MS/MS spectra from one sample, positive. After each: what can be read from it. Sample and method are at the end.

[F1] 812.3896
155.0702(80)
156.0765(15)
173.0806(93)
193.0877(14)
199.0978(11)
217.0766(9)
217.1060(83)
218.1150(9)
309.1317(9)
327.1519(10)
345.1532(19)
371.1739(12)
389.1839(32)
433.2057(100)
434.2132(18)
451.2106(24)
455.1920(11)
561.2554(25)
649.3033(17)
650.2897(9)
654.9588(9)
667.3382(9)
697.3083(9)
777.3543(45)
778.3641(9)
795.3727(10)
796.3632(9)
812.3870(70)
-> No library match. No formula scored well. By mass alone: 173.0806 C8H13O4+, 155.0702 C8H11O3+. Observed at 4.6 min.

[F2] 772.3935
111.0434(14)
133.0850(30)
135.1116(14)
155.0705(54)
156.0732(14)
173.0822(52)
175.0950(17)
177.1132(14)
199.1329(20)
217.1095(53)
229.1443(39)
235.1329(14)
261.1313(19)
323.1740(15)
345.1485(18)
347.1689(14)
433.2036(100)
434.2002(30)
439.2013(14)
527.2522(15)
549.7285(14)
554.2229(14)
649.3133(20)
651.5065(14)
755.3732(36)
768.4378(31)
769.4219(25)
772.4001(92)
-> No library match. No formula scored well. By mass alone: 173.0822 C9H9N4+, 111.0434 C6H7O2+. Observed at 4.3 min.

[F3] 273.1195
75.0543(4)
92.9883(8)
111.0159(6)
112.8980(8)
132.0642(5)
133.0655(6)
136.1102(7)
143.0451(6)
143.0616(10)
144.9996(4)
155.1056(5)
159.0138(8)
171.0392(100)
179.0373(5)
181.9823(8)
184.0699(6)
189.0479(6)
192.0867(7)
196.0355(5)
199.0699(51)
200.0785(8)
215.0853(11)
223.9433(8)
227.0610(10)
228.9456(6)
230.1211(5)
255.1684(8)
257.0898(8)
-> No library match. No formula scored well. By mass alone: 171.0392 C6H7N2O4+, 143.0451 C5H7N2O3+. Observed at 2.2 min.

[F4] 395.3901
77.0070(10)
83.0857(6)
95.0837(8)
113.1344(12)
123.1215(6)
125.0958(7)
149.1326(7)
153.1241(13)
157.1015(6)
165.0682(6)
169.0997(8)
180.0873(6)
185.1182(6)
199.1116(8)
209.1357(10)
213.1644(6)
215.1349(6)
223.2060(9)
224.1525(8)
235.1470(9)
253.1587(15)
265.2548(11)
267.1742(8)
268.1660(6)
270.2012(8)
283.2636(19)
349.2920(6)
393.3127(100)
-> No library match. No formula scored well. By mass alone: 149.1326 C11H17+, 125.0958 C8H13O+, 83.0857 C6H11+. Observed at 9.0 min.

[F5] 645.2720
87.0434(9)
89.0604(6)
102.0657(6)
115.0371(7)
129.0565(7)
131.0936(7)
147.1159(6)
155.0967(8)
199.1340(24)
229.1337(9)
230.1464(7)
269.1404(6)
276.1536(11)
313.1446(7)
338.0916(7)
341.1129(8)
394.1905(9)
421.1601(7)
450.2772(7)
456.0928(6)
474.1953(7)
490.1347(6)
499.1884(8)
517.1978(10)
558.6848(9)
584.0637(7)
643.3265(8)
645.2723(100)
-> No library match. No formula scored well. By mass alone: 102.0657 C3H8N3O+, 87.0434 C4H7O2+. Observed at 4.2 min.

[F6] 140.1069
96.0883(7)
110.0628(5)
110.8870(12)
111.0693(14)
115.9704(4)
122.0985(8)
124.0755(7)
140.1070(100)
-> Ion C8H14NO+, likely [M+H]+ of C8H13NO; structure open. Observed at 2.9 min.

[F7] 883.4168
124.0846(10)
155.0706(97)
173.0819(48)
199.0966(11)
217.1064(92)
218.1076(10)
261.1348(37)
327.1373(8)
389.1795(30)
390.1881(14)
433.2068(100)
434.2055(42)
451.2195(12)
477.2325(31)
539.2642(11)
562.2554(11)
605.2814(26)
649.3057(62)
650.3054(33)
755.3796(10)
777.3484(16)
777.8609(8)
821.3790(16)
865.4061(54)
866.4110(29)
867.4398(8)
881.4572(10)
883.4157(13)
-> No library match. No formula scored well. Mass differences fit H2O to 865.4061. By mass alone: 173.0819 C9H9N4+. Observed at 4.7 min.

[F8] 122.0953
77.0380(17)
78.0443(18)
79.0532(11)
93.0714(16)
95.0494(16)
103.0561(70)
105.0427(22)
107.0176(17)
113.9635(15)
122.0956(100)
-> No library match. No formula scored well. Mass differences fit C2H7N to 77.0380. By mass alone: 77.0380 C6H5+. Observed at 0.5 min.

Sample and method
Organism or sample type: Homo sapiens
Mass spectrometer: maXis impact HD
This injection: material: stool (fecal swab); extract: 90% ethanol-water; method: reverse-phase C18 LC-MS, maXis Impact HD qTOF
Dataset: American Gut Phase 1 - Metabolomics
